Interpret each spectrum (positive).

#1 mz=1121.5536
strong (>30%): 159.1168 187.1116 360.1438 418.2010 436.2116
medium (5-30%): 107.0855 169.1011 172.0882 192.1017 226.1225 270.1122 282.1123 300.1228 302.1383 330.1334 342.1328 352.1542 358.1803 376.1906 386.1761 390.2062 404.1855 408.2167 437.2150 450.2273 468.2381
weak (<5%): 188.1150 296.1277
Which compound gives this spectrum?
C58H81N4O18+; most likely C29H40N2O9 as [2M+H]+. No structure assigned. This ion alone may not settle the call. Retention 6.5 min.
Peak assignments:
- 107.0855 C8H11+
- 159.1168 C12H15+
- 169.1011 C13H13+
- 172.0882 C12H12O+•
- 187.1116 C13H15O+
- 192.1017 C11H14NO2+
- 226.1225 C15H16NO+
- 270.1122 C16H16NO3+
- 282.1123 C17H16NO3+
- 296.1277 C18H18NO3+
- 300.1228 C17H18NO4+
- 302.1383 C17H20NO4+
- 330.1334 C18H20NO5+
- 342.1328 C19H20NO5+
- 352.1542 C21H22NO4+
- 358.1803 C24H24NO2+
- 360.1438 C19H22NO6+
- 376.1906 C24H26NO3+
- 386.1761 C13H28N3O10+
- 390.2062 C25H28NO3+
- 404.1855 C25H26NO4+
- 408.2167 C25H30NO4+
- 418.2010 C26H28NO4+
- 436.2116 C26H30NO5+
- 450.2273 C27H32NO5+
- 468.2381 C27H34NO6+

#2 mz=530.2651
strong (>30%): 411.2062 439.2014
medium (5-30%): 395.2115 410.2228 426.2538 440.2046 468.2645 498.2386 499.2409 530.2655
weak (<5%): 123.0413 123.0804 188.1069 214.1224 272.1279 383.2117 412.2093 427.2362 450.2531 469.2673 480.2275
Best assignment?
Losses from the precursor: CH4O to 498.2386, C3H9NO2 to 439.2014. Tentative formulas, best first: C21H45N3O8PS+, score 0.36. Retention 7.3 min.

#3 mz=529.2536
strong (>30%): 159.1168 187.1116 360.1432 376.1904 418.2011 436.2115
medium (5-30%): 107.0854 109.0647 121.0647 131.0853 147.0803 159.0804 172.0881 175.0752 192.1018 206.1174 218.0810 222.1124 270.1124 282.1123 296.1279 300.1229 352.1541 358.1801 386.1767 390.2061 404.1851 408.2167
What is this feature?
C28H37N2O8+; most likely C28H36N2O8 as [M+H]+. No structure assigned. Retention 6.4 min.
Peak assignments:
- 107.0854 C8H11+
- 109.0647 C7H9O+
- 121.0647 C8H9O+
- 131.0853 C10H11+
- 147.0803 C10H11O+
- 159.0804 C11H11O+
- 159.1168 C12H15+
- 172.0881 C12H12O+•
- 175.0752 C11H11O2+
- 187.1116 C13H15O+
- 192.1018 C11H14NO2+
- 206.1174 C12H16NO2+
- 218.0810 C12H12NO3+
- 222.1124 C12H16NO3+
- 270.1124 C16H16NO3+
- 282.1123 C17H16NO3+
- 296.1279 C18H18NO3+
- 300.1229 C17H18NO4+
- 352.1541 C21H22NO4+
- 360.1432 C19H22NO6+
- 376.1904 C24H26NO3+
- 390.2061 C25H28NO3+
- 404.1851 C25H26NO4+
- 408.2167 C25H30NO4+
- 418.2011 C26H28NO4+
- 436.2115 C26H30NO5+ (C2H7NO3 lost)

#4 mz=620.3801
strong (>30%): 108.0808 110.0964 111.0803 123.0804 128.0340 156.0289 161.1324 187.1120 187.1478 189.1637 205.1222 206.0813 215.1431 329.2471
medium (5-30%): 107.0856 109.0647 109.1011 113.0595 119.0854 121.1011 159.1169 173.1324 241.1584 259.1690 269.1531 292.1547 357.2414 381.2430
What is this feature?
Fragments with one fitting formula: 173.1324 C13H17+, 161.1324 C12H17+, 159.1169 C12H15+, 156.0289 C6H6NO4+, 128.0340 C5H6NO3+, 123.0804 C8H11O+, 121.1011 C9H13+, 119.0854 C9H11+, 113.0595 C6H9O2+, 111.0803 C7H11O+, 110.0964 C7H12N+, 109.1011 C8H13+, 109.0647 C7H9O+, 108.0808 C7H10N+, 107.0856 C8H11+. Tentative formulas, best first: C34H54NO9+, score 0.25. Retention 7.0 min.

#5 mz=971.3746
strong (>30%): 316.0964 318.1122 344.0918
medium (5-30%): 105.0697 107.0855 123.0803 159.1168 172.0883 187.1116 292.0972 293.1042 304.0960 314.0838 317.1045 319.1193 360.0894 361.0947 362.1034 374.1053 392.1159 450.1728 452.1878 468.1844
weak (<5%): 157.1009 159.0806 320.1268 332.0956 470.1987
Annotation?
Fragments with one fitting formula: 159.1168 C12H15+, 123.0803 C8H11O+, 107.0855 C8H11+, 105.0697 C8H9+. Retention 6.3 min.

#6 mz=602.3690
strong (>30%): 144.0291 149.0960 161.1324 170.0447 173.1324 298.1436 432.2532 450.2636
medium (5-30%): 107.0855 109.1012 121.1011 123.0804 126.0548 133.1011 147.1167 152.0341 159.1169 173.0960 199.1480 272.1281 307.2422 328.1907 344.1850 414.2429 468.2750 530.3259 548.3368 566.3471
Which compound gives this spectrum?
Losses from the precursor: 2 H2O to 566.3471, 3 H2O to 548.3368. Fragments with one fitting formula: 173.1324 C13H17+, 170.0447 C7H8NO4+, 161.1324 C12H17+, 159.1169 C12H15+, 149.0960 C10H13O+, 147.1167 C11H15+, 144.0291 C5H6NO4+, 133.1011 C10H13+, 126.0548 C6H8NO2+, 123.0804 C8H11O+, 121.1011 C9H13+, 109.1012 C8H13+, 107.0855 C8H11+. Retention 7.1 min.

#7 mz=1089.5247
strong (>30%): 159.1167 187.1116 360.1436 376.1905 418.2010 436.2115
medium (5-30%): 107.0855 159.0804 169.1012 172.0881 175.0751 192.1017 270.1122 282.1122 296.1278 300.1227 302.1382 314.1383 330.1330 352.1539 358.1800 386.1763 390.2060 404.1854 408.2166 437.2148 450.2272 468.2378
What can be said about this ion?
Fragments with one fitting formula: 169.1012 C13H13+, 159.1167 C12H15+, 107.0855 C8H11+. Retention 6.5 min.

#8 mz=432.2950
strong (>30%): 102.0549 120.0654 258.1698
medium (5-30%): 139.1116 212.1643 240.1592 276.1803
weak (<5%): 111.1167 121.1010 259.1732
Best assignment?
Likely CCC(C)CCC(O)CC(=O)OC(CCCCC(C)C)CC(=O)NC(CO)C(=O)O or a close isomer (C22H41NO7, [M+H]+). Retention 6.8 min.
Peak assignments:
- 102.0549 C4H8NO2+
- 120.0654 C4H10NO3+
- 139.1116 C9H15O+
- 212.1643 C12H22NO2+
- 240.1592 C13H22NO3+
- 258.1698 C13H24NO4+
- 276.1803 C13H26NO5+

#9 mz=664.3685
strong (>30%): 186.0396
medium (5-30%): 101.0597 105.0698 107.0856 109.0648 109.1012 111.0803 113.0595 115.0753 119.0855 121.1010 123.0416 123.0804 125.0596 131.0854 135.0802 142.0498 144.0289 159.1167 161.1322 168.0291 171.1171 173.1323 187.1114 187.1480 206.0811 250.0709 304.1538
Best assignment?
Ion formula probably C35H54NO11+. Retention 6.9 min.
Peak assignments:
- 101.0597 C5H9O2+
- 105.0698 C8H9+
- 107.0856 C8H11+
- 109.0648 C7H9O+
- 109.1012 C8H13+
- 111.0803 C7H11O+
- 113.0595 C6H9O2+
- 115.0753 C6H11O2+
- 119.0855 C9H11+
- 121.1010 C9H13+
- 123.0804 C8H11O+
- 125.0596 C7H9O2+
- 131.0854 C10H11+
- 135.0802 C9H11O+
- 142.0498 C6H8NO3+
- 144.0289 C5H6NO4+
- 159.1167 C12H15+
- 161.1322 C12H17+
- 168.0291 C7H6NO4+
- 171.1171 C13H15+
- 173.1323 C13H17+
- 186.0396 C7H8NO5+
- 187.1114 C13H15O+
- 187.1480 C14H19+
- 206.0811 C11H12NO3+
- 250.0709 C12H12NO5+
- 304.1538 C17H22NO4+

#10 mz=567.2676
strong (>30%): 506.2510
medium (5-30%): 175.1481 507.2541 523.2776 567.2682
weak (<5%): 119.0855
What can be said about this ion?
C29H40N2NaO8+; most likely C29H40N2O8 as [M+Na]+. No structure assigned. Retention 7.1 min.
Peak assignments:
- 175.1481 C13H19+
- 506.2510 C28H37NNaO6+ (CH3NO2 lost)
- 523.2776 C28H40N2NaO6+ (CO2 lost)
- 567.2682 C29H40N2NaO8+ precursor
Ranked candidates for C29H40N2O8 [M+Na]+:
- COc1c(O)cc2c3c1CC(C)CC(OC)C(O3)C(C)C=C(C)C(OC(N)=O)C(OC)C=CC=C(C)C(=O)N2, p=11%
- COC1=C2CC(C)CC(OC)C(O)C(C)C=C(C)C(OC(N)=O)C(C)C=CC=C(C)C(=O)NC(=CC1=O)C2=O, p=6%
- none of these, p=83%

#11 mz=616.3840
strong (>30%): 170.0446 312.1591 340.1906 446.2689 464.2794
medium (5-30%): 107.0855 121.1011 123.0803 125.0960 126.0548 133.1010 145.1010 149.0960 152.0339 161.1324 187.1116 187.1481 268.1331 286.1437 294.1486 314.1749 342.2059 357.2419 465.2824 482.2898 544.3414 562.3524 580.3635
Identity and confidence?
C35H54NO8+; most likely C35H53NO8 as [M+H]+. No structure assigned. Retention 6.7 min.
Peak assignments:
- 107.0855 C8H11+
- 121.1011 C9H13+
- 123.0803 C8H11O+
- 125.0960 C8H13O+
- 126.0548 C6H8NO2+
- 133.1010 C10H13+
- 145.1010 C11H13+
- 149.0960 C10H13O+
- 152.0339 C7H6NO3+
- 161.1324 C12H17+
- 170.0446 C7H8NO4+
- 187.1116 C13H15O+
- 187.1481 C14H19+
- 268.1331 C17H18NO2+
- 286.1437 C17H20NO3+
- 294.1486 C19H20NO2+
- 312.1591 C19H22NO3+
- 314.1749 C19H24NO3+
- 340.1906 C21H26NO3+
- 342.2059 C21H28NO3+
- 357.2419 C23H33O3+
- 482.2898 C29H40NO5+
- 544.3414 C35H46NO4+ (H8O4 lost)
- 562.3524 C35H48NO5+ (3 H2O lost)
- 580.3635 C35H50NO6+ (2 H2O lost)

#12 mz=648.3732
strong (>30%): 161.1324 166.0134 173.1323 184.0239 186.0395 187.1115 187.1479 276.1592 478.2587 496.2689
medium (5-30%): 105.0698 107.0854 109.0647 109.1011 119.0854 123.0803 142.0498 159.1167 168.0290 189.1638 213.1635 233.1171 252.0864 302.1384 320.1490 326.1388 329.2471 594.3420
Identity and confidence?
C35H54NO10+; most likely C35H53NO10 as [M+H]+. No structure assigned. Retention 6.5 min.
Peak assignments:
- 105.0698 C8H9+
- 107.0854 C8H11+
- 109.0647 C7H9O+
- 109.1011 C8H13+
- 119.0854 C9H11+
- 123.0803 C8H11O+
- 142.0498 C6H8NO3+
- 159.1167 C12H15+
- 161.1324 C12H17+
- 166.0134 C7H4NO4+
- 168.0290 C7H6NO4+
- 173.1323 C13H17+
- 184.0239 C7H6NO5+
- 186.0395 C7H8NO5+
- 187.1115 C13H15O+
- 187.1479 C14H19+
- 189.1638 C14H21+
- 213.1635 C16H21+
- 233.1171 C14H17O3+
- 252.0864 C12H14NO5+
- 276.1592 C16H22NO3+
- 302.1384 C17H20NO4+
- 320.1490 C17H22NO5+
- 326.1388 C19H20NO4+
- 329.2471 C22H33O2+
- 594.3420 C35H48NO7+ (3 H2O lost)

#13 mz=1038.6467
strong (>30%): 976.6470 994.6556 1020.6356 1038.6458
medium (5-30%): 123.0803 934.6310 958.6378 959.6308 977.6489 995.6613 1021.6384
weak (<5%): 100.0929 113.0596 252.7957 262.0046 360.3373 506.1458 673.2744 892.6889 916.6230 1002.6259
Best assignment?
Losses from the precursor: H2O to 1020.6356, CO2 to 994.6556. Fragments with one fitting formula: 123.0803 C8H11O+. Retention 6.8 min.

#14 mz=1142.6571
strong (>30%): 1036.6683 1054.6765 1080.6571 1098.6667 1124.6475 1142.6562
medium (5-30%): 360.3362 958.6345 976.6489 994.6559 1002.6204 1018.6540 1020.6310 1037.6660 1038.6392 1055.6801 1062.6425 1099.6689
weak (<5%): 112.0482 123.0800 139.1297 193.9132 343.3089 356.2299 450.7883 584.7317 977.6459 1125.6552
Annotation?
Losses from the precursor: H2O to 1124.6475, CO2 to 1098.6667. Retention 6.8 min.

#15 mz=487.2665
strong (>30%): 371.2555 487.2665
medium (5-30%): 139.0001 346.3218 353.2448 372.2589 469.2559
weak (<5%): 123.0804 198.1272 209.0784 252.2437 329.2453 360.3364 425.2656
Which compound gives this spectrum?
Ion formula probably C26H40NaO7+. Retention 6.7 min.
Peak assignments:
- 139.0001 C4H4NaO4+
- 353.2448 C22H34NaO2+
- 371.2555 C22H36NaO3+
- 469.2559 C26H38NaO6+ (H2O lost)
- 487.2665 C26H40NaO7+ precursor

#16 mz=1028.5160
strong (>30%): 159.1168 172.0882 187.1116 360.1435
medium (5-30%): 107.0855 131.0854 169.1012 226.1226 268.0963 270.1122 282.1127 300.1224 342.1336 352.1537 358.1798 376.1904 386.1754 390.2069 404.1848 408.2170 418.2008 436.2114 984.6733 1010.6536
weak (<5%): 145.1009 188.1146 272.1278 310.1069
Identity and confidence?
Fragments with one fitting formula: 169.1012 C13H13+, 159.1168 C12H15+, 131.0854 C10H11+, 107.0855 C8H11+. Retention 6.5 min.

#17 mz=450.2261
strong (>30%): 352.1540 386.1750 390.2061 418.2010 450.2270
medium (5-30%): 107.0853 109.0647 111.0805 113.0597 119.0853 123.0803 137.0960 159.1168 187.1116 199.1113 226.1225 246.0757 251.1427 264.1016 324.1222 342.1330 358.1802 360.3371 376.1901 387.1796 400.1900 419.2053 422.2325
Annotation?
Ion formula probably C27H32NO5+. Retention 6.5 min.
Peak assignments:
- 107.0853 C8H11+
- 109.0647 C7H9O+
- 111.0805 C7H11O+
- 113.0597 C6H9O2+
- 119.0853 C9H11+
- 123.0803 C8H11O+
- 137.0960 C9H13O+
- 159.1168 C12H15+
- 187.1116 C13H15O+
- 199.1113 C14H15O+
- 226.1225 C15H16NO+
- 246.0757 C13H12NO4+
- 251.1427 C18H19O+
- 264.1016 C17H14NO2+
- 324.1222 C19H18NO4+
- 342.1330 C19H20NO5+
- 352.1540 C21H22NO4+ (C6H10O lost)
- 358.1802 C24H24NO2+ (C3H8O3 lost)
- 376.1901 C24H26NO3+ (C3H6O2 lost)
- 386.1750 C25H24NO3+ (C2H8O2 lost)
- 390.2061 C25H28NO3+ (C2H4O2 lost)
- 400.1900 C26H26NO3+ (CH6O2 lost)
- 418.2010 C26H28NO4+ (CH4O lost)
- 422.2325 C26H32NO4+ (CO lost)
- 450.2270 C27H32NO5+ precursor

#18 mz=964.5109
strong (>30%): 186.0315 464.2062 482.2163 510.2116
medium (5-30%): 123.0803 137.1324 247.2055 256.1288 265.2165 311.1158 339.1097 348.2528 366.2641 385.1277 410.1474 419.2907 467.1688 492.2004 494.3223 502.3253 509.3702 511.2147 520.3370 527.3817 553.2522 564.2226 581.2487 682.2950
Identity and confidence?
Fragments with one fitting formula: 137.1324 C10H17+, 123.0803 C8H11O+. Retention 6.9 min.

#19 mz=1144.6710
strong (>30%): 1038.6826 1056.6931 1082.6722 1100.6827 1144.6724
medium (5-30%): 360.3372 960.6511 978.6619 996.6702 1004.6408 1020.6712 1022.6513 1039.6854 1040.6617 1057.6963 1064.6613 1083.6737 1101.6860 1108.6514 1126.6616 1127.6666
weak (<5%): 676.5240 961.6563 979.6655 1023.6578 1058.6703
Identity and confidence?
Ion formula probably C57H98N3O20+. Retention 6.8 min.
Peak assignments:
- 360.3372 C23H42N3+
- 960.6511 C53H90N3O12+
- 978.6619 C53H92N3O13+
- 996.6702 C53H94N3O14+
- 1004.6408 C54H90N3O14+
- 1020.6712 C55H94N3O14+
- 1022.6513 C54H92N3O15+
- 1038.6826 C55H96N3O15+
- 1040.6617 C54H94N3O16+
- 1056.6931 C55H98N3O16+ (C2O4 lost)
- 1064.6613 C56H94N3O16+ (CH4O4 lost)
- 1082.6722 C56H96N3O17+ (CH2O3 lost)
- 1100.6827 C56H98N3O18+ (CO2 lost)
- 1108.6514 C57H94N3O18+ (2 H2O lost)
- 1126.6616 C57H96N3O19+ (H2O lost)
- 1144.6724 C57H98N3O20+ precursor

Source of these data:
Organism: Streptomyces sp.
Acquired on: Q Exactive
Time: 14 days
Material: culture extract
Method: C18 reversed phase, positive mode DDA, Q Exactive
Medium: ISP-2 agar
Extract: methanol
Study: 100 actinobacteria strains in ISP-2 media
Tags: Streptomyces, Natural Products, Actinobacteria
